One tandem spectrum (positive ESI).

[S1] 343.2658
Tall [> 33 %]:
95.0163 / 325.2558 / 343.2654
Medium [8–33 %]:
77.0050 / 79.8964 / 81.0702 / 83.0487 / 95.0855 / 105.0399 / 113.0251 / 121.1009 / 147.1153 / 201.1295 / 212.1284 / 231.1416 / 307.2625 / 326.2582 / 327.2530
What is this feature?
Neutral losses: H2O to 325.2558. Fragments with one fitting formula: 121.1009 C9H13+, 95.0855 C7H11+, 81.0702 C6H9+. No formula scored well. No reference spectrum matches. Elutes at 3.8 min.

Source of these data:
MS platform: maXis
Method: RP C18 LC-MS/MS positive, maXis qTOF
Run type: blank
Dataset: AMG 500 antibiotics 09222016
Tags: Fecal, American Gut, antibiotic
